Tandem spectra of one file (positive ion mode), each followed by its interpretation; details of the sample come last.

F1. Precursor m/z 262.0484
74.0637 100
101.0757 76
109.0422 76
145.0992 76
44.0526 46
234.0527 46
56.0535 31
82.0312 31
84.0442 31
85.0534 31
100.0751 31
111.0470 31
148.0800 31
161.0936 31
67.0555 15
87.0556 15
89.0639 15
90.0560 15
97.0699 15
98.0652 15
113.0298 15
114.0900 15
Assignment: Fragments with one fitting formula: 90.0560 C3H8NO2+, 87.0556 C3H7N2O+, 67.0555 C5H7+. Formula: undetermined. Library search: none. RT 1.8 min.

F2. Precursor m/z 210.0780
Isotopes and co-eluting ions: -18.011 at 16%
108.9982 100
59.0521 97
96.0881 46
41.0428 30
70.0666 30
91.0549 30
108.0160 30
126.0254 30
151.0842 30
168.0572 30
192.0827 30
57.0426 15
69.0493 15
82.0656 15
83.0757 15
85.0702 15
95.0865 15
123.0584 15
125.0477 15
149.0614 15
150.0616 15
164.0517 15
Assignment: Tentative composition C7H16NO4S+. This spectrum alone may not be enough to confirm it. Some main peaks are unassigned, so the spectrum may be mixed. RT 1.8 min.

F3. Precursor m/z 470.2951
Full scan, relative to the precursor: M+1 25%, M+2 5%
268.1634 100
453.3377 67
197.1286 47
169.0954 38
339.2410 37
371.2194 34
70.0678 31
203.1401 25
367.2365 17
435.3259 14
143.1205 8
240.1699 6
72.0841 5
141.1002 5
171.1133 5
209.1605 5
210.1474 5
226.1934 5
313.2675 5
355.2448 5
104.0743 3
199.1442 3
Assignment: Tentative composition C22H40N5O6+. RT 1.8 min.
Peak assignments: m/z 143.1205 C7H15N2O+; m/z 171.1133 C8H15N2O2+; m/z 203.1401 C9H19N2O3+; m/z 209.1605 C7H21N4O3+; m/z 210.1474 C7H20N3O4+; m/z 226.1934 C12H24N3O+; m/z 240.1699 C7H22N5O4+; m/z 268.1634 C8H22N5O5+; m/z 313.2675 C21H33N2+; m/z 339.2410 C17H31N4O3+; m/z 367.2365 C18H31N4O4+; m/z 371.2194 C18H31N2O6+ loss of C4H9N3

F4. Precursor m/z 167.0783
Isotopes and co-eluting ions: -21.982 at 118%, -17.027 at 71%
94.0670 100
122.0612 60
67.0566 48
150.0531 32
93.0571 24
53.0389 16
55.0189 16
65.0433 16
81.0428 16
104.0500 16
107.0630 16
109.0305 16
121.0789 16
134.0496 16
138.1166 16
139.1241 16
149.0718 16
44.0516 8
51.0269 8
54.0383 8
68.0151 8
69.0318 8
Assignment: Neutral losses: NH3 to 150.0531. Fragments with one fitting formula: 94.0670 C6H8N+, 55.0189 C3H3O+. Formula: undetermined. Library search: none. RT 1.8 min.

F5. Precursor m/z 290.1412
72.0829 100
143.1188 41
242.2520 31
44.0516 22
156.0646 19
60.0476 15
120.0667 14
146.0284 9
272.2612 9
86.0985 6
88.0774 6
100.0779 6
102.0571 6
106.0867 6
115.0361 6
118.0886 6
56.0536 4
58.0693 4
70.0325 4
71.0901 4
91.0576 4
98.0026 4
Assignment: Fragments with one fitting formula: 120.0667 C4H10NO3+, 118.0886 C5H12NO2+, 106.0867 C4H12NO2+, 102.0571 C4H8NO2+, 100.0779 C5H10NO+, 88.0774 C4H10NO+, 86.0985 C5H12N+, 72.0829 C4H10N+. Formula: undetermined. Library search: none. RT 1.8 min.

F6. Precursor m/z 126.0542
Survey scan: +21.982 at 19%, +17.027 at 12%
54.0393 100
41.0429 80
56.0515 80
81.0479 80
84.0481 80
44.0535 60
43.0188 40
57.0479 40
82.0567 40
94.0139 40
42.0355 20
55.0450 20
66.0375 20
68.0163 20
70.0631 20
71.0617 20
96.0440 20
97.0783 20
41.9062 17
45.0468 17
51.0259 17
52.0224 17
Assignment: Tentative composition C6H8NO2+. Some main peaks are unassigned, so the spectrum may be mixed. RT 1.8 min.

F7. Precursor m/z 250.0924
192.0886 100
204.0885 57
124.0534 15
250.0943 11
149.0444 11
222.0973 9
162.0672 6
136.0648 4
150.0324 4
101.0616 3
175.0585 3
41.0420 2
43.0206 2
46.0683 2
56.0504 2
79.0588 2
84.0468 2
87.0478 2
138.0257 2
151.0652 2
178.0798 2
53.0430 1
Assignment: Neutral losses: CH2O2 to 204.0885. Formula candidates: C9H16NO7+, score 0.42. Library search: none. RT 1.8 min.

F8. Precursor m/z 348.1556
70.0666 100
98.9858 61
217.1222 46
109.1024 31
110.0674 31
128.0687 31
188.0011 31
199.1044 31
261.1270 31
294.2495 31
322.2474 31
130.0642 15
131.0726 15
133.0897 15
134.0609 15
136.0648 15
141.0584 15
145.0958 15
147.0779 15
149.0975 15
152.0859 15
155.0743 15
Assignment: Fragments with one fitting formula: 109.1024 C8H13+, 70.0666 C4H8N+. Possible markers: 70.0666 (proline immonium). Formula: undetermined. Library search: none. RT 1.8 min.

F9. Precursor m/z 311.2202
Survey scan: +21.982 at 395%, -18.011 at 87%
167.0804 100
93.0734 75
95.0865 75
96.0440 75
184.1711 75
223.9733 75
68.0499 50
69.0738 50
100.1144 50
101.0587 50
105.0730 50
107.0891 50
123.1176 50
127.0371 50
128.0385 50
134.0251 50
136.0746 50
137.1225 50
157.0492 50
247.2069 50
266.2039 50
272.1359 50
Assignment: Tentative composition C18H31O4+. This spectrum alone may not be enough to confirm it. Some main peaks are unassigned, so the spectrum may be mixed. RT 1.8 min.

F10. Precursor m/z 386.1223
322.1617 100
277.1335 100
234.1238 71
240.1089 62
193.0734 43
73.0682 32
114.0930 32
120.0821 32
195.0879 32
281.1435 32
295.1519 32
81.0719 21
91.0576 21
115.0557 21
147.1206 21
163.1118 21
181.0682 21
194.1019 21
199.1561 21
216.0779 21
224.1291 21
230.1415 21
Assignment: Fragments with one fitting formula: 120.0821 C8H10N+, 115.0557 C9H7+, 81.0719 C6H9+. Possible markers: 120.0821 (phenylalanine immonium). Formula: undetermined. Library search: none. RT 1.8 min.

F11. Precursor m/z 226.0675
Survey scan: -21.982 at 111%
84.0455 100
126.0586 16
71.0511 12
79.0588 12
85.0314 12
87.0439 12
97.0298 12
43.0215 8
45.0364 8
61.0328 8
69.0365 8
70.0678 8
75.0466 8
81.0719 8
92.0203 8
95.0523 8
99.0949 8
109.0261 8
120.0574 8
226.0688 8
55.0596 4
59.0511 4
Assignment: Fragments with one fitting formula: 87.0439 C4H7O2+, 84.0455 C4H6NO+, 81.0719 C6H9+, 71.0511 C4H7O+. Possible markers: 84.0455 (glutamate or glutamine fragment). Formula: undetermined. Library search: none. RT 1.8 min.

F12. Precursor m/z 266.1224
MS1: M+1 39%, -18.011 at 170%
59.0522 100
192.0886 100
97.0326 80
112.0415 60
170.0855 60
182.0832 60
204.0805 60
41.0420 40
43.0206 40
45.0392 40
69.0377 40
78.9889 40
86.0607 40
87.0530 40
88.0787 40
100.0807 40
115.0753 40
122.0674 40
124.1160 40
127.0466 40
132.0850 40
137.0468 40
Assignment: Neutral losses: C6H12O6 to 86.0607. Fragments with one fitting formula: 112.0415 C5H6NO2+, 86.0607 C4H8NO+. Formula: undetermined. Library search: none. RT 1.8 min.

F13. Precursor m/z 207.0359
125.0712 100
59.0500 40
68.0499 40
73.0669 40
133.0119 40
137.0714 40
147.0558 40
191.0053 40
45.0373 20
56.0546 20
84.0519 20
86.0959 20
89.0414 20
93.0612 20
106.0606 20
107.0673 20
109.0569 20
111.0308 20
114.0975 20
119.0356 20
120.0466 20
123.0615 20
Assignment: Fragments with one fitting formula: 73.0669 C4H9O+. Formula: undetermined. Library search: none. RT 1.8 min.

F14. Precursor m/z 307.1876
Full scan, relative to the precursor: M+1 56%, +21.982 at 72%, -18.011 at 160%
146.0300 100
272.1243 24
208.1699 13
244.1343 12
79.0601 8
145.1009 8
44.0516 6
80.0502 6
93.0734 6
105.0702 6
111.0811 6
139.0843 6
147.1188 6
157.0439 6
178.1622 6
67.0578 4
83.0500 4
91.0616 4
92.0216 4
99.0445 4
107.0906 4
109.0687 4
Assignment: Fragments with one fitting formula: 147.1188 C11H15+, 80.0502 C5H6N+. Formula: undetermined. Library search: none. RT 1.8 min.

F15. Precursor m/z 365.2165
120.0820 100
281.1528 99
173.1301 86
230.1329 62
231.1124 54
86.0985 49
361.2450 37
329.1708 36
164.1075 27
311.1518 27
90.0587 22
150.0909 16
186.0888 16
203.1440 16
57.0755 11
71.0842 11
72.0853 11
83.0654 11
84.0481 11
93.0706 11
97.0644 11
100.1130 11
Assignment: Fragments with one fitting formula: 120.0820 C8H10N+, 100.1130 C6H14N+, 93.0706 C7H9+, 86.0985 C5H12N+. Possible markers: 120.0820 (phenylalanine immonium), 86.0985 (leucine or isoleucine immonium). Formula: undetermined. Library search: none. RT 1.8 min.

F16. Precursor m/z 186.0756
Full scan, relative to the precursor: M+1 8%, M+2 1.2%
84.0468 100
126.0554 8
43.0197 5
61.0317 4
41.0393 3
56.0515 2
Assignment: Tentative composition C8H12NO4+. This spectrum alone may not be enough to confirm it. Some main peaks are unassigned, so the spectrum may be mixed. RT 1.8 min.

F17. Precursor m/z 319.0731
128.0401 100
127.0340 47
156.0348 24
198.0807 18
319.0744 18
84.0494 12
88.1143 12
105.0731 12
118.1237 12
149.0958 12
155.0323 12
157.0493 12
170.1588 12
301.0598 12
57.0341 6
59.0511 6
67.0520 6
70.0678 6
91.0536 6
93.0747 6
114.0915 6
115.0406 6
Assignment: Fragments with one fitting formula: 118.1237 C6H16NO+, 88.1143 C5H14N+, 59.0511 C3H7O+, 57.0341 C3H5O+. Formula: undetermined. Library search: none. The spectrum may be mixed. RT 1.8 min.

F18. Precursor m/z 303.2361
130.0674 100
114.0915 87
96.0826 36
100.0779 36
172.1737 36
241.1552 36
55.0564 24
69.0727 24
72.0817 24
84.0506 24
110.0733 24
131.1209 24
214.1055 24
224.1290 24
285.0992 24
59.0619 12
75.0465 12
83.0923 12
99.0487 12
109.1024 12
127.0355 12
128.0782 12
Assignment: Fragments with one fitting formula: 109.1024 C8H13+, 100.0779 C5H10NO+, 96.0826 C6H10N+, 72.0817 C4H10N+, 59.0619 C2H7N2+. Formula: undetermined. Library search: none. RT 1.8 min.

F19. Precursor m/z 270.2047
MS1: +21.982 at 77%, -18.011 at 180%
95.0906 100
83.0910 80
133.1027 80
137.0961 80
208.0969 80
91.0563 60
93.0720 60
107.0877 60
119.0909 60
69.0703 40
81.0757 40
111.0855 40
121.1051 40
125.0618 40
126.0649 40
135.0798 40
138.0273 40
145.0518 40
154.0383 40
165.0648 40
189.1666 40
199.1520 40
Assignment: Fragments with one fitting formula: 107.0877 C8H11+, 69.0703 C5H9+. Formula: undetermined. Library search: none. RT 1.8 min.

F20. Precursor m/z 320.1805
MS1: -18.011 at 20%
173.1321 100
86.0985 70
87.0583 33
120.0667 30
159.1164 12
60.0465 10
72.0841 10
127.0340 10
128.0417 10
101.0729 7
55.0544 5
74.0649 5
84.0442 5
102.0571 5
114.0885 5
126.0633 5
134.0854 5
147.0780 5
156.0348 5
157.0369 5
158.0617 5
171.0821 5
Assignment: Tentative composition C13H26N3O6+. This spectrum alone may not be enough to confirm it. RT 1.8 min.

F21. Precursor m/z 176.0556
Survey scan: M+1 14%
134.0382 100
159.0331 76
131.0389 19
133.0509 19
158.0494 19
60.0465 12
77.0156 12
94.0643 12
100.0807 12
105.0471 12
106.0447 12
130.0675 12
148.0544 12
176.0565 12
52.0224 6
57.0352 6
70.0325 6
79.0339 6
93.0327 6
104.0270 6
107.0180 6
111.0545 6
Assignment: Neutral losses: HNCO to 133.0509. Fragments with one fitting formula: 57.0352 C3H5O+. Formula: undetermined. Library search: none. RT 1.8 min.

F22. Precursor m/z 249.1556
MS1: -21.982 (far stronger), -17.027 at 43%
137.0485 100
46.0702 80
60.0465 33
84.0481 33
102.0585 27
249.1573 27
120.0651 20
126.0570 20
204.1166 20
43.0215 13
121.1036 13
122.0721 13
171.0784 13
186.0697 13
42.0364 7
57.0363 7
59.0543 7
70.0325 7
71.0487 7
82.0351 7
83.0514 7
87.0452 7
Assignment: Fragments with one fitting formula: 120.0651 C4H10NO3+. Formula: undetermined. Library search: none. RT 1.8 min.

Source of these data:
Source: Haliotis discus hannai
MS platform: ABI Sciex 5600 TripleTOF
Run details: method: positive ion mode, HILIC; treatment: 31 °C acute heat for 3 hours; acclimation: 30 °C for 62 days; material: hepatopancreas; chromatography: HILIC; Acquity UPLC BEH Amide (100 x 2.1mm, 1.7µm); heat exposure: group H exposure to 31°C for 3hours
Project: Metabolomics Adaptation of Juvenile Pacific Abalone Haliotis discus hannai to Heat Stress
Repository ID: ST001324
